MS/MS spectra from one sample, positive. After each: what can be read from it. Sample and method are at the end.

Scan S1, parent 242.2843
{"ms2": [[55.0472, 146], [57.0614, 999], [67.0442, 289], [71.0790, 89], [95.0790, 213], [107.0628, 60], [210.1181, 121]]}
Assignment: Tentative composition C16H36N+. Much of the strong signal is not assigned to this ion. It comes off at 158 s.

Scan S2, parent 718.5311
{"ms2": [[89.0585, 190, "C4H9O2+"], [133.0863, 39, "C6H13O3+"], [170.1236, 15], [177.1088, 85], [647.3137, 17], [703.4282, 44], [709.9294, 61], [718.5315, 999, "precursor"]]}
Assignment: C35H76NO13+; most likely C35H72O13 as [M+NH4]+. No structure assigned. It comes off at 146 s.
Possible structures for C35H72O13 [M+NH4]+ (probability): CCCCCCCCCCCOCCOCCOCCOCCOCCOCCOCCOCCOCCOCCOCCOCCO (27%); CCCCCCCOCOC(COCCCCCCC)OCCOCCOCCOCCOCCOCCOCCOCCOCCO (3%); other (70%)

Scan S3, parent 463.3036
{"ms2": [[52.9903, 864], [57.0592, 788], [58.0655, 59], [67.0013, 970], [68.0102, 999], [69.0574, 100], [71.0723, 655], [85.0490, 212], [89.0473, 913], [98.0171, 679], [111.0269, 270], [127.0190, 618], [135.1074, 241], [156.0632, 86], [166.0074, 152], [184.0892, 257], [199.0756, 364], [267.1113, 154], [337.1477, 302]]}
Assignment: Tentative composition C25H44NaO6+. This scan alone may not settle the call. It comes off at 156 s.

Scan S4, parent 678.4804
{"ms2": [[71.0858, 51, "C5H11+"], [89.0616, 13], [131.0663, 15], [133.0847, 23, "C6H13O3+"], [175.0985, 25], [177.1081, 13], [209.1137, 27], [251.1662, 7], [265.1595, 9, "C19H21O+"], [291.2244, 26], [335.2625, 23], [336.2570, 28], [343.2042, 16, "C25H27O+"], [353.2063, 41], [573.3937, 11, "C31H57O9+"], [614.3486, 12], [661.4442, 36, "C35H65O11+ loss of NH3"], [661.5090, 13], [661.7142, 15], [662.4559, 30], [663.4957, 17], [678.4806, 999, "precursor"]]}
Assignment: Tentative composition C35H68NO11+. This scan alone may not settle the call. It comes off at 151 s.

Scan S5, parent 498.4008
{"ms2": [[57.0709, 26, "C4H9+"], [89.0584, 121, "C4H9O2+"], [133.0852, 81, "C6H13O3+"], [177.1053, 60], [243.2266, 46], [265.1569, 75], [327.2046, 73], [328.1977, 40, "C13H30NO8+"], [481.3731, 536, "C25H53O8+ loss of NH3"], [481.9930, 23], [482.3753, 321], [483.3848, 110], [498.3982, 999, "precursor"]]}
Assignment: C25H56NO8+; most likely C25H52O8 as [M+NH4]+. No structure assigned. Likely class: Organooxygen compounds. This scan alone may not settle the call. It comes off at 149 s.
Possible structures for C25H52O8 [M+NH4]+ (probability): CCCCCCCCCCCOCCOCCOCCOCCOCCOCCOCCO (42%); other (58%)

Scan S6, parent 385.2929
{"ms2": [[57.0336, 52, "C3H5O+"], [57.0692, 19, "C4H9+"], [67.0505, 51], [69.0665, 25], [70.0691, 34], [71.0831, 105], [75.0433, 289, "C3H7O2+"], [81.0687, 119], [83.0827, 25], [89.0618, 38], [95.0825, 92], [109.0996, 78], [239.2294, 42], [289.1352, 38], [313.2748, 24, "C19H37O3+ loss of CH5NaO2"], [385.2917, 999, "precursor"]]}
Assignment: Tentative composition C20H42NaO5+. It comes off at 159 s.
Possible structures for C20H42O5 [M+Na]+ (probability): 3-(2-hydroxy-3-tetradecoxypropoxy)propane-1,2-diol, CCCCCCCCCCCCCCOCC(O)COCC(O)CO (24%); other (76%)

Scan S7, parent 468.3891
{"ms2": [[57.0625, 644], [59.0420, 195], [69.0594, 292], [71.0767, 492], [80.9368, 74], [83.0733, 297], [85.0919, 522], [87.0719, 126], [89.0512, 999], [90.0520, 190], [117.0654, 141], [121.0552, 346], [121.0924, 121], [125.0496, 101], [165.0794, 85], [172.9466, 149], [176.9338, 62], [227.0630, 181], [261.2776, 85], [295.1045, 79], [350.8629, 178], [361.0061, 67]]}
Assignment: Tentative composition C24H54NO7+. This scan alone may not settle the call. Much of the strong signal is not assigned to this ion. It comes off at 158 s.

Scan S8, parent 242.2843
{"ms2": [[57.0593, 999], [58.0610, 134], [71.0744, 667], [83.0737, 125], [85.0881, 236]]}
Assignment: Ion formula C16H36N+; adduct and structure open. This scan alone may not settle the call. It comes off at 156 s.

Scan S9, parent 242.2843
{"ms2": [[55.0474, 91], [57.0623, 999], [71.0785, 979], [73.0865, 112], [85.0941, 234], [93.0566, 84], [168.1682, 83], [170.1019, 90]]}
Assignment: Ion formula C16H36N+; adduct and structure open. This scan alone may not settle the call. Much of the strong signal is not assigned to this ion. It comes off at 158 s.

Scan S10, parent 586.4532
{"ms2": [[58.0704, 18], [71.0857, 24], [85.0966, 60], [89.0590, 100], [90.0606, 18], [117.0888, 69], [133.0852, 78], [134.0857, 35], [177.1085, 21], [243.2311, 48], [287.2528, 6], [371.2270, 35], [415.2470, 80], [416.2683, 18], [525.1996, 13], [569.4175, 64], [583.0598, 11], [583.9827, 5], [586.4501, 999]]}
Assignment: Tentative composition C29H64NO10+. This scan alone may not settle the call. It comes off at 148 s.

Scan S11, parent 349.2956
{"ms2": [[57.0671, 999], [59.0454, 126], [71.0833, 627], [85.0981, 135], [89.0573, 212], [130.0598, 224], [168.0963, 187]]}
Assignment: Ion formula C19H41O5+; adduct and structure open. This scan alone may not settle the call. Much of the strong signal is not assigned to this ion. It comes off at 152 s.

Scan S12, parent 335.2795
{"ms2": [[57.0692, 209, "C4H9+"], [71.0875, 402], [85.1039, 115], [86.1051, 66], [89.0581, 999], [97.1057, 92], [133.0836, 142], [151.1411, 82], [195.1206, 91, "C8H19O5+"], [201.1248, 54], [311.2043, 42]]}
Assignment: C18H39O5+; most likely C18H38O5 as [M+H]+. No structure assigned. Likely class: Organooxygen compounds. This scan alone may not settle the call. It comes off at 145 s.
Possible structures for C18H38O5 [M+H]+ (probability): 2-[2-[2-(2-decan-2-yloxyethoxy)ethoxy]ethoxy]ethanol, CCCCCCCCC(C)OCCOCCOCCOCCO (17%); 2-[2-[2-(2-decoxyethoxy)ethoxy]ethoxy]ethanol, CCCCCCCCCCOCCOCCOCCOCCO (14%); other (69%)

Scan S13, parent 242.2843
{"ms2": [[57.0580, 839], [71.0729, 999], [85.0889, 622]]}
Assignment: Tentative composition C16H36N+. It comes off at 156 s.

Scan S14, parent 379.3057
{"ms2": [[57.0710, 197, "C4H9+"], [71.0850, 204, "C5H11+"], [73.0650, 53, "C4H9O+"], [85.1012, 239, "C6H13+"], [89.0598, 999, "C4H9O2+"], [91.0612, 70], [99.1162, 101, "C7H15+"], [133.0854, 354, "C6H13O3+"], [269.0616, 42]]}
Assignment: Tentatively 2-[2-[2-[2-(2-decoxyethoxy)ethoxy]ethoxy]ethoxy]ethanol, CCCCCCCCCCOCCOCCOCCOCCOCCO or a related isomer (C20H42O6, [M+H]+). Likely class: Organooxygen compounds. It comes off at 143 s.
Possible structures for C20H42O6 [M+H]+ (probability): 2-[2-[2-[2-(2-decoxyethoxy)ethoxy]ethoxy]ethoxy]ethanol, CCCCCCCCCCOCCOCCOCCOCCOCCO (62%); CCCCCCC(C)CCOCCOCCOCCOCCOCCO (3%); other (35%)

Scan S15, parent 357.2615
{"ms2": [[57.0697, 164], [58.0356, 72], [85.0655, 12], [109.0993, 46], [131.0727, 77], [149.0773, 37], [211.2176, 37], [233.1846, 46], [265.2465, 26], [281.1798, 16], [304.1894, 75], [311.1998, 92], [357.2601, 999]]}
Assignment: Tentative composition C20H37O5+. This scan alone may not settle the call. It comes off at 145 s.

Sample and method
Sample origin: Antarctic bacteria
Mass spectrometer: Agilent QTOF
Dataset: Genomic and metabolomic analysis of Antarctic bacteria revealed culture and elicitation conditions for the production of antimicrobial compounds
